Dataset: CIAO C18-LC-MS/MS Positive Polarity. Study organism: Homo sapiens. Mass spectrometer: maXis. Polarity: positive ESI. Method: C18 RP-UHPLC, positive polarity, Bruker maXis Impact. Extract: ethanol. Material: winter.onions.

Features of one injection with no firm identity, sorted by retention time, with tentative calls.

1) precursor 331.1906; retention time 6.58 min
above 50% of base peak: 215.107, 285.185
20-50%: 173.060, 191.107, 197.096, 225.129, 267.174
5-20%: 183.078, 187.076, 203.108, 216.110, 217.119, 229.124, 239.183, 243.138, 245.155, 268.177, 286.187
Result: [M+H]+ of C20H26O4; best candidate, uncertain: Carnosol, CC(C)c1cc2c(c(O)c1O)C13CCCC(C)(C)C1CC2OC3=O. Class: Prenol lipids.
Assigned peaks: 173.060 C11H9O2+ | 191.107 C12H15O2+ | 197.096 C14H13O+ | 215.107 C14H15O2+ | 243.138 C16H19O2+ (loss of C4H8O2) | 267.174 C19H23O+ (loss of CH2O2 + H2O) | 285.185 C19H25O2+ (loss of CH2O2)
Possible structures for C20H26O4 [M+H]+ (probability): Carnosol, CC(C)c1cc2c(c(O)c1O)C13CCCC(C)(C)C1CC2OC3=O (0.56) | CC(C)c1cc2c(c(O)c1O)C1C3CCC(C)(C)C1CC2OC3=O (0.05) | CC(C)c1cc(O)c2c(c1O)C1CC3C(C)(C)CCCC23C(=O)O1 (0.04) | CC(C)C1=CC(=O)C2=C(CCC3C(C)(C)CCCC23C(=O)O)C1=O (0.03) | other (0.32)

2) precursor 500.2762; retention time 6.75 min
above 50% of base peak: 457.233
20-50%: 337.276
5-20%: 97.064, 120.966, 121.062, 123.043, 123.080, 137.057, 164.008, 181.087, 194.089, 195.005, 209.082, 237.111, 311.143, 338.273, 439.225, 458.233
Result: A weak lead: LPE 18:2, C23H44NO7P, [M+Na]+. This scan alone may not settle the call.
Assigned peaks: 97.064 C6H9O+ | 121.062 C6H10NaO+ | 123.080 C8H11O+ | 137.057 C6H10NaO2+ | 164.008 C2H8NNaO4P+ | 237.111 C13H17O4+ | 457.233 C21H39NaO7P+ (loss of C2H5N)

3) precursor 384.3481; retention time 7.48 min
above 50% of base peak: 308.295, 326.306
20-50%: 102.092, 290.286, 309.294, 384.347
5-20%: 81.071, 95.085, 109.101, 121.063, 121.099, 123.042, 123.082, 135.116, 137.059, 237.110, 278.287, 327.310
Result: Tentative composition C23H46NO3+.
Assigned peaks: 81.071 C6H9+ | 95.085 C7H11+ | 102.092 C5H12NO+ | 109.101 C8H13+ | 135.116 C10H15+ | 308.295 C20H38NO+ (loss of C3H8O2) | 326.306 C20H40NO2+ (loss of C3H6O) | 384.347 precursor

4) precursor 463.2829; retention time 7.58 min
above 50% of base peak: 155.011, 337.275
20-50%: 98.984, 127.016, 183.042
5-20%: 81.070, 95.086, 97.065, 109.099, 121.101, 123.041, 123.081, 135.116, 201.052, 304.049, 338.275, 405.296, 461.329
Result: Likely formula C23H43O7P ([M+H]+, ion C23H44O7P+). Class: Glycerophospholipids.
Assigned peaks: 81.070 C6H9+ | 95.086 C7H11+ | 97.065 C6H9O+ | 98.984 H4O4P+ | 121.101 C9H13+ | 123.081 C8H11O+ | 127.016 C2H8O4P+ | 155.011 C3H8O5P+ | 183.042 C5H12O5P+ | 201.052 C5H14O6P+
Possible structures for C23H43O7P [M+H]+ (probability): CCCCCC=CCC=CCCCCCCCC(=O)OCC(O)COP(=O)(O)OCC (0.50) | CCCCCC=CCC=CCCCCCCCC(=O)OC(CO)COP(=O)(O)OCC (in silico) (0.03) | other (0.47)

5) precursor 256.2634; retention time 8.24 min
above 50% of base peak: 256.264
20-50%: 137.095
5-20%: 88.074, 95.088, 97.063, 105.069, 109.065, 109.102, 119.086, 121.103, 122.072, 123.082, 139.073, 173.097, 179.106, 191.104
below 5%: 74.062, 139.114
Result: Tentative composition C16H34NO+. This scan alone may not settle the call.

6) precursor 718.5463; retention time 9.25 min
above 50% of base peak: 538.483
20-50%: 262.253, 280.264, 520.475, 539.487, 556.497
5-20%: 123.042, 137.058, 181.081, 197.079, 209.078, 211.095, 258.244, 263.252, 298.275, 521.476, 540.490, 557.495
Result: A weak lead: HexCer 33:1;O4, C39H75NO10, [M+H]+.
Assigned peaks: 262.253 C18H32N+ | 280.264 C18H34NO+ | 538.483 C33H64NO4+

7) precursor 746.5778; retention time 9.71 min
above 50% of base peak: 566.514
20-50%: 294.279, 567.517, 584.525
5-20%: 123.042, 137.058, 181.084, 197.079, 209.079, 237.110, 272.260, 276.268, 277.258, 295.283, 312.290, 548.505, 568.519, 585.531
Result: A weak lead: HexCer 35:1;O4, C41H79NO10, [M+H]+.
Assigned peaks: 276.268 C19H34N+ | 294.279 C19H36NO+ | 312.290 C19H38NO2+ | 548.505 C35H66NO3+ | 566.514 C35H68NO4+ | 584.525 C35H70NO5+

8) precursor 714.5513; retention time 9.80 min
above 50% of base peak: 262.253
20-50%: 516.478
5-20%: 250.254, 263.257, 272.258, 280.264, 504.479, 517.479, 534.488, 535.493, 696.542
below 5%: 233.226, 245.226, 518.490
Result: A weak lead: HexCer 34:2;O3, C40H75NO9, [M+H]+.
Assigned peaks: 233.226 C17H29+ | 245.226 C18H29+ | 262.253 C18H32N+ | 272.258 C16H34NO2+ | 280.264 C18H34NO+ | 504.479 C33H62NO2+ | 516.478 C34H62NO2+ | 534.488 C34H64NO3+ | 696.542 C40H74NO8+ (loss of H2O)

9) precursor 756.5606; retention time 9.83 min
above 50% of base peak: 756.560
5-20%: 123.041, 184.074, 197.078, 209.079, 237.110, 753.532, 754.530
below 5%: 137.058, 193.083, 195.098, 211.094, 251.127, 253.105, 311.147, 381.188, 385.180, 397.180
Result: No confident formula. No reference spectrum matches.

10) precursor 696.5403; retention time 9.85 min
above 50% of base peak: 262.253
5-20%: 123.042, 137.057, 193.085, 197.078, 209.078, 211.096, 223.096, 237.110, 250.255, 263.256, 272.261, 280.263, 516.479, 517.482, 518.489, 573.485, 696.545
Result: Likely the lipid HexCer 34:2;O3 (C40H75NO9, [M+H-H2O]+).
Assigned peaks: 211.096 C11H15O4+ | 223.096 C12H15O4+ | 262.253 C18H32N+ | 280.263 C18H34NO+ | 696.545 precursor

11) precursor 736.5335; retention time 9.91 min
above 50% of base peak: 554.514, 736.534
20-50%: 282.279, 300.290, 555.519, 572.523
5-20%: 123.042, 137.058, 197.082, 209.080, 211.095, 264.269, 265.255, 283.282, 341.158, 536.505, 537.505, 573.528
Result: A weak lead: HexCer 34:2;O3, C40H75NO9, [M+Na]+. Another ion of the same compound would help confirm this.
Assigned peaks: 137.058 C6H10NaO2+ | 211.095 C9H16NaO4+ | 264.269 C18H34N+ | 282.279 C18H36NO+ | 300.290 C18H38NO2+ | 341.158 C15H26NaO7+ | 536.505 C34H66NO3+ | 554.514 C34H68NO4+ | 572.523 C34H70NO5+ | 736.534 precursor

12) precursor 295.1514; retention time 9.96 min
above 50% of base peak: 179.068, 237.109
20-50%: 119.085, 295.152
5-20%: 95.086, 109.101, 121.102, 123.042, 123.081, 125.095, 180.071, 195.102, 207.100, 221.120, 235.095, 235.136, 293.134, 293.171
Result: Tentative composition C14H24NaO5+. This scan alone may not settle the call.
Assigned peaks: 95.086 C7H11+ | 109.101 C8H13+ | 119.085 C9H11+ | 121.102 C9H13+ | 123.081 C8H11O+ | 125.095 C8H13O+ | 179.068 C8H12NaO3+ | 195.102 C11H15O3+ | 235.095 C11H16NaO4+ (loss of C3H8O) | 237.109 C11H18NaO4+ (loss of C3H6O) | 295.152 precursor
Possible structures for C14H24O5 [M+Na]+ (probability): 1,2-bis[(4S)-2,2-dimethyl-1,3-dioxolan-4-yl]but-3-en-2-ol, C=CC(O)(CC1COC(C)(C)O1)C1COC(C)(C)O1 (0.12) | other (0.88)

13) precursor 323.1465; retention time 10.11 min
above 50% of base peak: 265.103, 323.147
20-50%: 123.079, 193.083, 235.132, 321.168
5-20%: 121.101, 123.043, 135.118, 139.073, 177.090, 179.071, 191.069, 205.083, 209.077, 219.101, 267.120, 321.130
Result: Tentative composition C15H24NaO6+. This scan alone may not settle the call.

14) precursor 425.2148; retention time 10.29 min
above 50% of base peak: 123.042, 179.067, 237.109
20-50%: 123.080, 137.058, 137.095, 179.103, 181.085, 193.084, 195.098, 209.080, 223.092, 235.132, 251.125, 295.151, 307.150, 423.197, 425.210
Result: Likely formula C20H34O8 ([M+Na]+, ion C20H34NaO8+).
Assigned peaks: 123.080 C8H11O+ | 137.095 C9H13O+ | 179.067 C8H12NaO3+ | 179.103 C9H16NaO2+ | 193.084 C9H14NaO3+ | 195.098 C9H16NaO3+ | 209.080 C11H13O4+ | 235.132 C14H19O3+ | 237.109 C11H18NaO4+ | 251.125 C12H20NaO4+ | 295.151 C14H24NaO5+ | 425.210 precursor

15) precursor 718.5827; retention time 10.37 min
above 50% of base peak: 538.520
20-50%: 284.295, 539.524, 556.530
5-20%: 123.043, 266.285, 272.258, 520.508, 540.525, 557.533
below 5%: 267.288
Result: Likely the lipid HexCer 34:0;O3 (C40H79NO9, [M+H]+).
Assigned peaks: 266.285 C18H36N+ | 272.258 C16H34NO2+ | 284.295 C18H38NO+ | 520.508 C34H66NO2+ | 538.520 C34H68NO3+ | 556.530 C34H70NO4+

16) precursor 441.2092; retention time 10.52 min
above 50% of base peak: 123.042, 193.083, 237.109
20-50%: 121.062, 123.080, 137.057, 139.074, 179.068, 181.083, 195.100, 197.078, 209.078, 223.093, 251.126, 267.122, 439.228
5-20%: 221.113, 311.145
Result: Likely formula C20H34O9 ([M+Na]+, ion C20H34NaO9+). This scan alone may not settle the call.
Assigned peaks: 121.062 C6H10NaO+ | 123.080 C8H11O+ | 137.057 C6H10NaO2+ | 179.068 C8H12NaO3+ | 181.083 C8H14NaO3+ | 193.083 C9H14NaO3+ | 195.100 C9H16NaO3+ | 197.078 C8H14NaO4+ | 209.078 C9H14NaO4+ | 237.109 C11H18NaO4+ | 251.126 C12H20NaO4+ | 267.122 C14H19O5+

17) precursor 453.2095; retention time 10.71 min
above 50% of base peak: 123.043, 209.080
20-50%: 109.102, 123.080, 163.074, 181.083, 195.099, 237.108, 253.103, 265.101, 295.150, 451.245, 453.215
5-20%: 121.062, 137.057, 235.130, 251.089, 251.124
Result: Small ions: 123.080 C8H11O+. No confident formula. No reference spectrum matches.

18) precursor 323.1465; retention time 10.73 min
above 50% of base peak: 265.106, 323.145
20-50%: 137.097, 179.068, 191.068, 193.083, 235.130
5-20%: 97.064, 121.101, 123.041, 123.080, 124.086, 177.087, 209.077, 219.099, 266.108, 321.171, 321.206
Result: Tentative composition C15H24NaO6+. This scan alone may not settle the call.
Assigned peaks: 97.064 C6H9O+ | 121.101 C9H13+ | 123.080 C8H11O+ | 179.068 C8H12NaO3+ | 191.068 C9H12NaO3+ | 193.083 C9H14NaO3+ | 219.099 C11H16NaO3+ | 235.130 C12H20NaO3+ (loss of C3H4O3) | 323.145 precursor

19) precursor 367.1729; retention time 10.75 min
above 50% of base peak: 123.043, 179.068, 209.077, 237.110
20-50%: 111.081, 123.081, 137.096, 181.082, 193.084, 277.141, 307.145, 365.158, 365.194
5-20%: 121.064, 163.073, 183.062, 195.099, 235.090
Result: Likely formula C17H28O7 ([M+Na]+, ion C17H28NaO7+). This scan alone may not settle the call.
Assigned peaks: 111.081 C7H11O+ | 121.064 C8H9O+ | 123.081 C8H11O+ | 137.096 C9H13O+ | 163.073 C8H12NaO2+ | 179.068 C8H12NaO3+ | 183.062 C7H12NaO4+ | 193.084 C9H14NaO3+ | 195.099 C9H16NaO3+ | 237.110 C11H18NaO4+ | 277.141 C14H22NaO4+ (loss of C3H6O3)

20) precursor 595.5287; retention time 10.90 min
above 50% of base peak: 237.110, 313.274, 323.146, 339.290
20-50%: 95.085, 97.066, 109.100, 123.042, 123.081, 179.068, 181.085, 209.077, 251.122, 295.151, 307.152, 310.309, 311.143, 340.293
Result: Tentative composition C37H71O5+.

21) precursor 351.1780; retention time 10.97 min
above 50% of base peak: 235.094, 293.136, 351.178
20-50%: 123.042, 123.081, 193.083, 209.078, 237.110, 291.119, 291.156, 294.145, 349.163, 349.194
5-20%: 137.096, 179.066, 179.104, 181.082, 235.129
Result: Likely formula C17H28O6 ([M+Na]+, ion C17H28NaO6+).
Assigned peaks: 123.081 C8H11O+ | 137.096 C9H13O+ | 179.104 C9H16NaO2+ | 193.083 C9H14NaO3+ | 209.078 C9H14NaO4+ | 235.094 C11H16NaO4+ | 237.110 C11H18NaO4+ | 291.156 C15H24NaO4+ (loss of C2H4O2) | 293.136 C14H22NaO5+ (loss of C3H6O) | 351.178 precursor

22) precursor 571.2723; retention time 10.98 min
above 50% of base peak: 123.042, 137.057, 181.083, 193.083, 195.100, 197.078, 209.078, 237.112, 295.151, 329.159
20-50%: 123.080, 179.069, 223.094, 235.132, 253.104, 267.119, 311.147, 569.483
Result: Small ions: 123.080 C8H11O+. No confident formula. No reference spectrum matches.

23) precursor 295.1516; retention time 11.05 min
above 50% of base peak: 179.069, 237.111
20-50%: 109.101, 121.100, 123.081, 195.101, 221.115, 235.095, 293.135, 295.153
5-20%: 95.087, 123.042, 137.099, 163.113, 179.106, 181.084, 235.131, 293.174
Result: Tentative composition C14H24NaO5+. This scan alone may not settle the call.
Assigned peaks: 109.101 C8H13+ | 121.100 C9H13+ | 123.081 C8H11O+ | 179.069 C8H12NaO3+ | 179.106 C11H15O2+ | 181.084 C8H14NaO3+ | 221.115 C11H18NaO3+ (loss of C3H6O2) | 235.095 C11H16NaO4+ (loss of C3H8O) | 235.131 C12H20NaO3+ (loss of C2H4O2) | 237.111 C11H18NaO4+ (loss of C3H6O) | 295.153 precursor
Possible structures for C14H24O5 [M+Na]+ (probability): 1,2-bis[(4S)-2,2-dimethyl-1,3-dioxolan-4-yl]but-3-en-2-ol, C=CC(O)(CC1COC(C)(C)O1)C1COC(C)(C)O1 (0.12) | other (0.88)

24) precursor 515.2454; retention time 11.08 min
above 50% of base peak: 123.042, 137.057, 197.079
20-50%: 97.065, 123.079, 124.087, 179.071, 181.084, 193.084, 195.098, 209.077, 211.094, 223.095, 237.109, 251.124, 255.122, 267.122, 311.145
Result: Tentative composition C21H35N6O9+. The call may need more than this one scan.
Assigned peaks: 97.065 C6H9O+ | 123.079 C6H9N3+• | 124.087 C6H10N3+ | 179.071 C10H11O3+ | 181.084 C6H9N6O+ | 193.084 C7H9N6O+ | 197.079 C6H9N6O2+ | 209.077 C6H13N2O6+ | 211.094 C7H11N6O2+ | 223.095 C10H13N3O3+• | 255.122 C13H19O5+

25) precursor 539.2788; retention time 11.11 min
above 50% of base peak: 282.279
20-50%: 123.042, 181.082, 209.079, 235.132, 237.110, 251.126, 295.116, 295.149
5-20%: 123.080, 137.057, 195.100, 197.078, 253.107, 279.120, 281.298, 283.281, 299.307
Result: Small ions: 123.080 C8H11O+. No confident formula. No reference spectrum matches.
